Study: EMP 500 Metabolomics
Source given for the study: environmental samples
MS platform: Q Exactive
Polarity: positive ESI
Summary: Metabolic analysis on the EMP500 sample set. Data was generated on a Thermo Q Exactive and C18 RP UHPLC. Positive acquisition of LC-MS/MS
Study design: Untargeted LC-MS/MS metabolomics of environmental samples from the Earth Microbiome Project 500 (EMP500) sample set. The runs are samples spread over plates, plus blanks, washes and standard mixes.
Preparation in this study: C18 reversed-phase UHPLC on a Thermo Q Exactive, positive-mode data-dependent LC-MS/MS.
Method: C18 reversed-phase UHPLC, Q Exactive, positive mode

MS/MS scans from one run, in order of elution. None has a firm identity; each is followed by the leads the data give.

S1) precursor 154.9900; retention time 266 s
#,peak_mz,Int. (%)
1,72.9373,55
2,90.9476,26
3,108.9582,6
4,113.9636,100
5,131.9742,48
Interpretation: Reads as inorganic or metal-containing ion. Confidence 0.80.

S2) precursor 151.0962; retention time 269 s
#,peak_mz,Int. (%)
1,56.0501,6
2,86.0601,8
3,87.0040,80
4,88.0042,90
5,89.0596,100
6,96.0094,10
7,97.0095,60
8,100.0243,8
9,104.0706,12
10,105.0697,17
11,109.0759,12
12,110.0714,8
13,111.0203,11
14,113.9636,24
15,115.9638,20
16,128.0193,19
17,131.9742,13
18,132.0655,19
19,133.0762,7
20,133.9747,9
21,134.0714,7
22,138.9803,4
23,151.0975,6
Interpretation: [M+H]+ of C6H14O4, probably Triethylene glycol, OCCOCCOCCO. Much of the strong signal is not assigned to this ion.

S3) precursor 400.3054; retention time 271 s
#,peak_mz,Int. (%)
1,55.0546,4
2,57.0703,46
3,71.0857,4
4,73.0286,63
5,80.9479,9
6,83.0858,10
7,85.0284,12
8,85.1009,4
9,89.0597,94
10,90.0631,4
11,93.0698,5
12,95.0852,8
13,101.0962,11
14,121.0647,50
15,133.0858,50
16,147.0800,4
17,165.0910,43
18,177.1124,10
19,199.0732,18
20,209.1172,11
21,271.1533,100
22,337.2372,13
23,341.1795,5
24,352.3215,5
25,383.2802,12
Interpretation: [M+NH4]+ of C22H38O5, probably Triton X-45(n=4), CC(C)(C)CC(C)(C)c1ccc(OCCOCCOCCOCCO)cc1. Class: Benzene and substituted derivatives. Confidence 0.76.
Structure candidates for C22H38O5 [M+NH4]+, most likely first: Triton X-45(n=4), CC(C)(C)CC(C)(C)c1ccc(OCCOCCOCCOCCO)cc1: 76%; not listed: 24%
Peak formulas, by exact mass: 383.2802 = C22H39O5+; 337.2372 = C20H33O4+; 271.1533 = C14H23O5+; 209.1172 = C12H17O3+; 165.0910 = C10H13O2+; 147.0800 = C10H11O+; 121.0647 = C8H9O+; 101.0962 = C6H13O+; 95.0852 = C7H11+; 93.0698 = C7H9+; 85.1009 = C6H13+; 85.0284 = C4H5O2+; 83.0858 = C6H11+; 73.0286 = C3H5O2+; 71.0857 = C5H11+; 57.0703 = C4H9+; 55.0546 = C4H7+

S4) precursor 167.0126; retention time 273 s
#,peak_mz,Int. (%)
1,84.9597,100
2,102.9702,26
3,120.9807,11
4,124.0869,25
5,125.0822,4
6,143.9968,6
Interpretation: Reads as calcium adduct ion (CaC5H7N2O2+). Confidence 0.89.

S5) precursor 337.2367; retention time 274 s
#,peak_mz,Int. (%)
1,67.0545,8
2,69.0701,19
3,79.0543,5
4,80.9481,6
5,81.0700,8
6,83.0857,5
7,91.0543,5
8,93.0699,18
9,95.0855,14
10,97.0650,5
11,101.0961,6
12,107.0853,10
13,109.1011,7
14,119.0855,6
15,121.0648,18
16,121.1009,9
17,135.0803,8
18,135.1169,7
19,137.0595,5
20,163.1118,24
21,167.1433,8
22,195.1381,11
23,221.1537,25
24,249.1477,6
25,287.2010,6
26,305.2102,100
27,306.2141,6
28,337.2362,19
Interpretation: C20H33O4+; most likely C20H32O4 as [M+H]+. No structure assigned. Confidence 0.71.
Peak formulas, by exact mass: 337.2362 = C20H33O4+ (precursor); 305.2102 = C19H29O3+; 287.2010 = C19H27O2+; 249.1477 = C15H21O3+; 221.1537 = C14H21O2+; 195.1381 = C12H19O2+; 167.1433 = C11H19O+; 163.1118 = C11H15O+; 137.0595 = C8H9O2+; 135.1169 = C10H15+; 135.0803 = C9H11O+; 121.1009 = C9H13+; 121.0648 = C8H9O+; 119.0855 = C9H11+; 109.1011 = C8H13+; 107.0853 = C8H11+; 101.0961 = C6H13O+; 97.0650 = C6H9O+; 95.0855 = C7H11+; 93.0699 = C7H9+; 91.0543 = C7H7+; 83.0857 = C6H11+; 81.0700 = C6H9+; 79.0543 = C6H7+; 69.0701 = C5H9+; 67.0545 = C5H7+

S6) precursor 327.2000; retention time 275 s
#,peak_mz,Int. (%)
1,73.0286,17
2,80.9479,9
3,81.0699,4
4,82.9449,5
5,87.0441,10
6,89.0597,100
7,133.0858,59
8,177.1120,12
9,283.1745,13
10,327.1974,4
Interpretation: [M+H]+ of C14H30O8, probably heptaethylene glycol, OCCOCCOCCOCCOCCOCCOCCO. Class: Organooxygen compounds. Confidence 0.73.
Structure candidates for C14H30O8 [M+H]+, most likely first: heptaethylene glycol, OCCOCCOCCOCCOCCOCCOCCO: 73%; not listed: 27%
Peak formulas, by exact mass: 327.1974 = C14H31O8+ (precursor); 283.1745 = C12H27O7+; 177.1120 = C8H17O4+; 133.0858 = C6H13O3+; 89.0597 = C4H9O2+; 87.0441 = C4H7O2+; 81.0699 = C6H9+; 73.0286 = C3H5O2+

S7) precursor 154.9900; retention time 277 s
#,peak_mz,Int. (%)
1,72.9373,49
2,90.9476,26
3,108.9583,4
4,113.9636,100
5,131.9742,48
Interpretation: Reads as inorganic or metal-containing ion. Confidence 0.80.

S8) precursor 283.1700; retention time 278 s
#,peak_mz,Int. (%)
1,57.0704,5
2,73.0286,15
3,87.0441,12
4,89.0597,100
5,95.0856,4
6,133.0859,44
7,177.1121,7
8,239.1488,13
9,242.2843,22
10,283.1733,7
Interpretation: Tentative composition C19H23O2+. May be an in-source fragment. Confidence 0.86.
Peak formulas, by exact mass: 95.0856 = C7H11+; 87.0441 = C4H7O2+; 73.0286 = C3H5O2+; 57.0704 = C4H9+

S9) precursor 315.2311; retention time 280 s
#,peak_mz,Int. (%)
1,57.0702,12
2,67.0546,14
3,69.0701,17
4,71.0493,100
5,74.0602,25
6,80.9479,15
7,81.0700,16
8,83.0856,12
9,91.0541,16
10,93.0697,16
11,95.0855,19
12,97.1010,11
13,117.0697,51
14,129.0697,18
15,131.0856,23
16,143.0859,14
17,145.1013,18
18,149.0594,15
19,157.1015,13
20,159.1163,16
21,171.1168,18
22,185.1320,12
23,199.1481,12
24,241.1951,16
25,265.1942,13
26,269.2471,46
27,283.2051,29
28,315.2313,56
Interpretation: Tentatively the lipid FA 20:5;O methyl ester (C21H32O3, [M+H-H2O]+). Confidence 0.78.
Peak formulas, by exact mass: 315.2313 = C21H31O2+ (precursor); 283.2051 = C20H27O+; 265.1942 = C20H25+; 241.1951 = C18H25+; 199.1481 = C15H19+; 185.1320 = C14H17+; 171.1168 = C13H15+; 159.1163 = C12H15+; 157.1015 = C12H13+; 149.0594 = C9H9O2+; 145.1013 = C11H13+; 143.0859 = C11H11+; 131.0856 = C10H11+; 129.0697 = C10H9+; 117.0697 = C9H9+; 97.1010 = C7H13+; 95.0855 = C7H11+; 93.0697 = C7H9+; 91.0541 = C7H7+; 83.0856 = C6H11+; 81.0700 = C6H9+; 71.0493 = C4H7O+; 69.0701 = C5H9+; 67.0546 = C5H7+; 57.0702 = C4H9+

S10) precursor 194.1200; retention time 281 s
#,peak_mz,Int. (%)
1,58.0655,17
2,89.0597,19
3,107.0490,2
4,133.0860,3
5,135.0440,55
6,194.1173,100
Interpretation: C11H16NO2+; most likely C11H15NO2 as [M+H]+. No structure assigned. Confidence 0.83.
Structure candidates for C11H15NO2 [M+H]+, most likely first: Butyl 4-aminobenzoate, CCCCOC(=O)c1ccc(N)cc1: 20%; pentyl pyridine-4-carboxylate, CCCCCOC(=O)c1ccncc1: 4%; not listed: 76%
Peak formulas, by exact mass: 194.1173 = C11H16NO2+ (precursor); 135.0440 = C8H7O2+; 107.0490 = C7H7O+; 58.0655 = C3H8N+

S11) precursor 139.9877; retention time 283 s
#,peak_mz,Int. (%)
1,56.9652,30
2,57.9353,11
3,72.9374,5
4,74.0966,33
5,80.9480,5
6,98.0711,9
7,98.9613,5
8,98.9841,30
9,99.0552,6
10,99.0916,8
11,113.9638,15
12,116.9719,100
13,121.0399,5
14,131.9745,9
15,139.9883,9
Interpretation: Reads as inorganic or metal-containing ion. Confidence 0.80.

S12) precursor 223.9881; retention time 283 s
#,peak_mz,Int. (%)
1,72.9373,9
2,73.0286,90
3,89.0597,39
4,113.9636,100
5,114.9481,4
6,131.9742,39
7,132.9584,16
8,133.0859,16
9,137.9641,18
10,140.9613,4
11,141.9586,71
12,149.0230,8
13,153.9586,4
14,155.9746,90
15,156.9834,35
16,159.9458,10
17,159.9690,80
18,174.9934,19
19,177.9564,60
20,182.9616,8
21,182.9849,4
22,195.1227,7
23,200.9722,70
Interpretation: Reads as inorganic or metal-containing ion. Confidence 0.80.

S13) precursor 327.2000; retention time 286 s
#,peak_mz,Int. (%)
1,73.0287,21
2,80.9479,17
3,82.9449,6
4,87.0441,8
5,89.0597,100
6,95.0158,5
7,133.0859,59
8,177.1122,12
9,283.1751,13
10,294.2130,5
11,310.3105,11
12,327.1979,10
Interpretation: [M+H]+ of C14H30O8, probably heptaethylene glycol, OCCOCCOCCOCCOCCOCCOCCO. Class: Organooxygen compounds. Confidence 0.72.
Structure candidates for C14H30O8 [M+H]+, most likely first: heptaethylene glycol, OCCOCCOCCOCCOCCOCCOCCO: 72%; not listed: 28%
Peak formulas, by exact mass: 327.1979 = C14H31O8+ (precursor); 283.1751 = C12H27O7+; 177.1122 = C8H17O4+; 133.0859 = C6H13O3+; 89.0597 = C4H9O2+; 87.0441 = C4H7O2+; 73.0287 = C3H5O2+

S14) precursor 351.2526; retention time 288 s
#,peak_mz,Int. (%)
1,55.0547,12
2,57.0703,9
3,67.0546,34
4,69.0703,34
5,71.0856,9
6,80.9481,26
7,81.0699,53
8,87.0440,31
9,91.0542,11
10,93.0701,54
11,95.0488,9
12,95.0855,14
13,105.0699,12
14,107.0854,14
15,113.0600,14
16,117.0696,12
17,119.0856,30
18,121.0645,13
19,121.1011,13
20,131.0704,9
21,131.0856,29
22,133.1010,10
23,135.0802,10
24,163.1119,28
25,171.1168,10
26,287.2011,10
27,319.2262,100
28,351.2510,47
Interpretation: C21H35O4+; most likely C21H34O4 as [M+H]+. No structure assigned. Confidence 0.78.
Structure candidates for C21H34O4 [M+H]+, most likely first: methyl 16-methoxy-9-oxononadeca-10,12,14-trienoate, CCCC(C=CC=CC=CC(=O)CCCCCCCC(=O)OC)OC: 5%; methyl 17-methoxy-10-oxononadeca-11,13,15-trienoate, CCC(C=CC=CC=CC(=O)CCCCCCCCC(=O)OC)OC: 5%; not listed: 90%
Peak formulas, by exact mass: 351.2510 = C21H35O4+ (precursor); 319.2262 = C20H31O3+; 287.2011 = C19H27O2+; 171.1168 = C13H15+; 163.1119 = C11H15O+; 135.0802 = C9H11O+; 133.1010 = C10H13+; 131.0856 = C10H11+; 131.0704 = C6H11O3+; 121.1011 = C9H13+; 121.0645 = C8H9O+; 119.0856 = C9H11+; 117.0696 = C9H9+; 113.0600 = C6H9O2+; 107.0854 = C8H11+; 105.0699 = C8H9+; 95.0855 = C7H11+; 95.0488 = C6H7O+; 93.0701 = C7H9+; 91.0542 = C7H7+; 87.0440 = C4H7O2+; 81.0699 = C6H9+; 71.0856 = C5H11+; 69.0703 = C5H9+; 67.0546 = C5H7+; 57.0703 = C4H9+; 55.0547 = C4H7+

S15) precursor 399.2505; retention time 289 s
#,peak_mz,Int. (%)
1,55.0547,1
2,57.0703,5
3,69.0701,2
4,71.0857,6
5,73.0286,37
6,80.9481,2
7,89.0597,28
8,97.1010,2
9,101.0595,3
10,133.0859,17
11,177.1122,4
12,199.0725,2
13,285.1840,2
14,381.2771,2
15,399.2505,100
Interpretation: [M+H]+ of C18H39O7P, probably Tri(butoxyethyl)phosphate, CCCCOCCOP(=O)(OCCOCCCC)OCCOCCCC. Confidence 0.81.
Structure candidates for C18H39O7P [M+H]+, most likely first: Tri(butoxyethyl)phosphate, CCCCOCCOP(=O)(OCCOCCCC)OCCOCCCC: 81%; not listed: 19%
Peak formulas, by exact mass: 399.2505 = C18H40O7P+ (precursor); 285.1840 = C12H30O5P+; 199.0725 = C6H16O5P+; 177.1122 = C8H17O4+; 133.0859 = C6H13O3+; 101.0595 = C5H9O2+; 97.1010 = C7H13+; 89.0597 = C4H9O2+; 73.0286 = C3H5O2+; 71.0857 = C5H11+; 69.0701 = C5H9+; 57.0703 = C4H9+; 55.0547 = C4H7+

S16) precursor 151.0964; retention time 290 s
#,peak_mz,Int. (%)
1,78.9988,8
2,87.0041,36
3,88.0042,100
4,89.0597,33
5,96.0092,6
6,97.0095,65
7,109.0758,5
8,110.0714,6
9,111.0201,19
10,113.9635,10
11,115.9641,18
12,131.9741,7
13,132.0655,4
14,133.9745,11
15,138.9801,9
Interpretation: Composition C6H15O4+; not identified further. Much of the strong signal is not assigned to this ion.

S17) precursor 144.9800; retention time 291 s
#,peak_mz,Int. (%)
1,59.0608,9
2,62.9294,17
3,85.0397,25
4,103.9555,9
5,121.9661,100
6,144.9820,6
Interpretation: Not annotated.

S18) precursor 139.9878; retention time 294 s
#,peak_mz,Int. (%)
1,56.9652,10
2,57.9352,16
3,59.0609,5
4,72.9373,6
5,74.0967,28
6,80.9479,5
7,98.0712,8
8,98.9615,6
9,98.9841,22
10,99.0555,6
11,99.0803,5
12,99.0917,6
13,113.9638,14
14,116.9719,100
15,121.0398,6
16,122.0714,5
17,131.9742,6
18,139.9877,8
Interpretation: Reads as nickel adduct ion (NiC4H6N2+). Confidence 0.60.

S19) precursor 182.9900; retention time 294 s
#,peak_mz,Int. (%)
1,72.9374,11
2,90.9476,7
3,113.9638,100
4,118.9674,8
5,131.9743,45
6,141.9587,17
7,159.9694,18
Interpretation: Reads as inorganic or metal-containing ion. Confidence 0.80.
